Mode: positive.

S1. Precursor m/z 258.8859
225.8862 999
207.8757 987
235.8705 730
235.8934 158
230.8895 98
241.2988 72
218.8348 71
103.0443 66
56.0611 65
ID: Reads as iron adduct ion (Fe2C4H5NO5+). Estimated probability 0.76. Eluted at 4.7 min.

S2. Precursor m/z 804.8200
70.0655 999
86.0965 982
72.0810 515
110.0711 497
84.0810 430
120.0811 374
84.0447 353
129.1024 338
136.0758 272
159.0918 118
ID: Low-mass fragments fit 159.0918 C10H11N2+, 136.0758 C8H10NO+, 129.1024 C6H13N2O+, 120.0811 C8H10N+, 110.0711 C5H8N3+, 86.0965 C5H12N+, 84.0810 C5H10N+, 84.0447 C4H6NO+, 72.0810 C4H10N+, 70.0655 C4H8N+. Commonly read as 136.0758 (tyrosine immonium), 120.0811 (phenylalanine immonium), 110.0711 (histidine immonium), though other structures fit. Formula: undetermined. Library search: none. Eluted at 4.6 min.

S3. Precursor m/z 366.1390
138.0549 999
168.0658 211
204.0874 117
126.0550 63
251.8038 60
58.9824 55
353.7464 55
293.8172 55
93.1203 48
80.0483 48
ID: Tentatively Gal.beta.1-4GlcNAc, CC(=O)NC1C(O)OC(CO)C(OC2OC(CO)C(O)C(O)C2O)C1O or a related isomer (C14H25NO11, [M+H-H2O]+). Estimated probability 0.64. Eluted at 5.0 min.
Structure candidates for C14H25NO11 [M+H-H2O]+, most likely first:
- Gal.beta.1-4GlcNAc, CC(=O)NC1C(O)OC(CO)C(OC2OC(CO)C(O)C(O)C2O)C1O: 64%
- Glycan Lacto-N-biose, CC(=O)NC1C(O)OC(CO)C(O)C1OC1OC(CO)C(O)C(O)C1O: 6%
- none of these: 30%
Peak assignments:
- 126.0550 = C6H8NO2+
- 138.0549 = C7H8NO2+
- 168.0658 = C8H10NO3+ (C6H14O7 lost)
- 204.0874 = C8H14NO5+ (C6H10O5 lost)

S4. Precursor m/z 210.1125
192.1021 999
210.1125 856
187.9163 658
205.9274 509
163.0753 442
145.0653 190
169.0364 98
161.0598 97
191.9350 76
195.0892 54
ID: C11H16NO3+; most likely C11H15NO3 as [M+H]+. No structure assigned. Estimated probability 0.78. Eluted at 0.4 min.
Peak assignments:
- 145.0653 = C10H9O+ (CH7NO2 lost)
- 161.0598 = C10H9O2+ (CH7NO lost)
- 163.0753 = C10H11O2+ (CH5NO lost)
- 192.1021 = C11H14NO2+ (H2O lost)
- 210.1125 = C11H16NO3+ (precursor)

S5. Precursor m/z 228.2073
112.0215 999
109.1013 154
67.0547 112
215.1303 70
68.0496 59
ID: Low-mass fragments fit 109.1013 C8H13+, 68.0496 C4H6N+, 67.0547 C5H7+. Formula: undetermined. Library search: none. Eluted at 3.4 min.

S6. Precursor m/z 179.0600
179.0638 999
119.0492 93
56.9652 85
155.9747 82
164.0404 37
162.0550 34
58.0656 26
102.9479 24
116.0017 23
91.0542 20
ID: Low-mass fragments fit 58.0656 C3H8N+. Formula: undetermined. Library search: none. Eluted at 2.6 min.

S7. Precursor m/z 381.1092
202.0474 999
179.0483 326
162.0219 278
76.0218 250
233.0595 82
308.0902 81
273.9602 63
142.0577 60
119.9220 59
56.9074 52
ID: Formula candidates: C15H22N2NaO6S+ (66% of fragment height). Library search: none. Eluted at 0.4 min.

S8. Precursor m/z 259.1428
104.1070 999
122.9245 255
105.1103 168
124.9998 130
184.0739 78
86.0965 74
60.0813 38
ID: Low-mass fragments fit 104.1070 C5H14NO+, 86.0965 C5H12N+. Commonly read as 104.1070 (choline), though other structures fit. Formula: undetermined. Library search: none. Eluted at 0.2 min.

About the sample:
Organism: Mus musculus
Instrument: Q Exactive
Preparation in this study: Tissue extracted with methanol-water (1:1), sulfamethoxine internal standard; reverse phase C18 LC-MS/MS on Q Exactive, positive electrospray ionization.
This injection: sex: female; material: adrenal gland; extract: methanol-water (1:1); method: C18 reverse phase, positive ESI, Q Exactive
Study: ABX 3D Mouse Plates 17-21
